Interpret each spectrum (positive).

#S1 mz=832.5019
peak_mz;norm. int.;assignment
70.0650;149;C4H8N+
86.0600;116;C4H8NO+
112.0756;641;C6H10NO+
113.0758;84;
115.0869;55;C5H11N2O+
127.0866;53;C6H11N2O+
128.0707;145;C6H10NO2+
129.1029;54;C6H13N2O+
131.0817;278;C5H11N2O2+
145.0972;86;C6H13N2O2+
157.0975;61;C7H13N2O2+
175.1075;122;C7H15N2O3+
191.1025;105;C7H15N2O4+
209.1900;56;C14H25O+
216.1346;76;C9H18N3O3+
232.1287;54;C9H18N3O4+
244.1289;141;C10H18N3O4+
260.1241;125;C10H18N3O5+
262.1403;159;
278.1340;178;C10H20N3O6+
339.2640;236;C19H35N2O3+
357.2744;233;C19H37N2O4+
383.2910;89;
399.2854;56;
416.2141;51;
434.2246;175;
450.2204;66;
832.5012;999;C38H70N7O13+ precursor
Assignment: C38H70N7O13+; most likely C38H69N7O13 as [M+H]+. No structure assigned. Class: Carboxylic acids and derivatives. Estimated probability 0.89. Elutes at 623 s.

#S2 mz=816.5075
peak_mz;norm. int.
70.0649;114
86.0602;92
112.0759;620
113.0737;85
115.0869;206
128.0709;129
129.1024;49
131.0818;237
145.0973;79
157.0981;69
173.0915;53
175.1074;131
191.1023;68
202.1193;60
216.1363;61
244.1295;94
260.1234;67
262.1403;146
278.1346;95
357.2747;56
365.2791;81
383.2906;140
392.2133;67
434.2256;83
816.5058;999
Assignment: Low-mass fragments fit 173.0915 C7H13N2O3+, 145.0973 C6H13N2O2+, 131.0818 C5H11N2O2+, 129.1024 C6H13N2O+, 128.0709 C6H10NO2+, 115.0869 C5H11N2O+, 112.0759 C6H10NO+, 86.0602 C4H8NO+, 70.0649 C4H8N+. Possible markers: 70.0649 (proline immonium). Elutes at 619 s.

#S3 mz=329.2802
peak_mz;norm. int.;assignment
84.0809;999;C5H10N+
85.0845;63;
95.0857;54;C7H11+
129.1025;228;C6H13N2O+
130.0864;274;C6H12NO2+
147.1129;111;C6H15N2O2+
208.1003;101;
215.1080;52;
238.1102;208;
268.1200;63;
298.1303;77;
310.0989;47;
329.2795;640;C18H37N2O3+ precursor
Assignment: [M+H]+ of C18H36N2O3; a weak lead is Lauroyl Lysine, CCCCCCCCCCCC(=O)NCCCCC(N)C(=O)O or something close to it. Class: Carboxylic acids and derivatives. Estimated probability 0.61. Elutes at 600 s.
Ranked candidates for C18H36N2O3 [M+H]+: Lauroyl Lysine, CCCCCCCCCCCC(=O)NCCCCC(N)C(=O)O 0.61; Lys-C12:0, CCCCCCCCCCCC(=O)NC(CCCCN)C(=O)O 0.10; other 0.29

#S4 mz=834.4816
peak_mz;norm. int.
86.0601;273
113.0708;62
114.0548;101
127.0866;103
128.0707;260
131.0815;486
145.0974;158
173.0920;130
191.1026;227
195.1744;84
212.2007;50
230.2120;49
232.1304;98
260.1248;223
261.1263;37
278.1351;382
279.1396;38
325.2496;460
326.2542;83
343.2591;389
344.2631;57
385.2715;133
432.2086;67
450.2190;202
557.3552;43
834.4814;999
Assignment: Low-mass fragments fit 173.0920 C7H13N2O3+, 145.0974 C6H13N2O2+, 131.0815 C5H11N2O2+, 128.0707 C6H10NO2+, 127.0866 C6H11N2O+, 114.0548 C5H8NO2+, 113.0708 C5H9N2O+, 86.0601 C4H8NO+. Elutes at 600 s.

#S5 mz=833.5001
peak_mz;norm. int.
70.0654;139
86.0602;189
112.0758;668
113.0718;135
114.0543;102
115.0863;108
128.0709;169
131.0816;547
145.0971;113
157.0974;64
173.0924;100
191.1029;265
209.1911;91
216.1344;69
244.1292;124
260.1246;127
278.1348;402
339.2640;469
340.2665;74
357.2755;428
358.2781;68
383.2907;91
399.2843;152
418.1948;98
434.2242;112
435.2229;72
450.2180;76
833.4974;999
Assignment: Low-mass fragments fit 173.0924 C7H13N2O3+, 157.0974 C7H13N2O2+, 145.0971 C6H13N2O2+, 131.0816 C5H11N2O2+, 128.0709 C6H10NO2+, 115.0863 C5H11N2O+, 114.0543 C5H8NO2+, 112.0758 C6H10NO+, 86.0602 C4H8NO+, 70.0654 C4H8N+. Possible markers: 70.0654 (proline immonium). Elutes at 617 s.

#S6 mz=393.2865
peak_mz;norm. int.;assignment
70.0653;33;
86.0602;59;C4H8NO+
87.0264;48;
115.0861;46;C5H11N2O+
131.0808;44;C5H11N2O2+
208.1441;46;C11H18N3O+
209.1279;210;C11H17N2O2+
218.1281;80;C12H16N3O+
219.1134;31;
275.1758;78;C16H23N2O2+
292.2022;331;C16H26N3O2+
293.1871;190;C16H25N2O3+
294.1889;36;
302.1862;379;
303.1888;68;
358.2503;32;
376.2596;999;C21H34N3O3+ (loss of NH3)
377.2635;206;
Assignment: Tentatively CC(C)(C)C(=O)Nc1cc(NC(=O)C(C)(C)C)cc(NC(=O)C(C)(C)C)c1 (C21H33N3O3, [M+NH4]+). Class: Benzene and substituted derivatives. Estimated probability 0.65. Elutes at 595 s.
Ranked candidates for C21H33N3O3 [M+NH4]+: CC(C)(C)C(=O)Nc1cc(NC(=O)C(C)(C)C)cc(NC(=O)C(C)(C)C)c1 0.65; N-[3,5-bis(2-methylbutanoylamino)phenyl]-2-methylbutanamide, CCC(C)C(=O)Nc1cc(NC(=O)C(C)CC)cc(NC(=O)C(C)CC)c1 0.05; other 0.30

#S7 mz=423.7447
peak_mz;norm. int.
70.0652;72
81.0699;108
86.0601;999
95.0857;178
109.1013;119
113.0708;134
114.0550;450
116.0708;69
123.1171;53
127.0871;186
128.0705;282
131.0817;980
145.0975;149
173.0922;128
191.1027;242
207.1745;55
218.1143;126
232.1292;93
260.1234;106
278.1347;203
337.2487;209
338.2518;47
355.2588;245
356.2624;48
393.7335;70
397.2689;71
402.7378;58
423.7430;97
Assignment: Low-mass fragments fit 173.0922 C7H13N2O3+, 145.0975 C6H13N2O2+, 131.0817 C5H11N2O2+, 128.0705 C6H10NO2+, 127.0871 C6H11N2O+, 123.1171 C9H15+, 116.0708 C5H10NO2+, 114.0550 C5H8NO2+, 113.0708 C5H9N2O+, 109.1013 C8H13+, 95.0857 C7H11+, 86.0601 C4H8NO+, 81.0699 C6H9+, 70.0652 C4H8N+. Elutes at 597 s.

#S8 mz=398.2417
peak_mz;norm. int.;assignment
86.0607;18;C4H8NO+
114.0552;23;C5H8NO2+
257.2115;147;C15H29O3+
258.2145;28;
278.1737;27;C14H25NNaO3+
398.2415;999;C21H33N3NaO3+ precursor
Assignment: Tentatively CC(C)(C)C(=O)Nc1cc(NC(=O)C(C)(C)C)cc(NC(=O)C(C)(C)C)c1 (C21H33N3O3, [M+Na]+). Class: Benzene and substituted derivatives. This ion alone may not settle the call. Estimated probability 0.61. Elutes at 599 s.

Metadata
Organism or sample type: Vibrio coralliilyticus
Acquired on: impact II
Study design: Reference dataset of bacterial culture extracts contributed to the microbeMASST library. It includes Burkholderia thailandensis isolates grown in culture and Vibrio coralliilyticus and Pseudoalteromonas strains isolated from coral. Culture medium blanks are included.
Material: bacterial culture from coral isolate
Extract: dried (lyophilized) material
Repository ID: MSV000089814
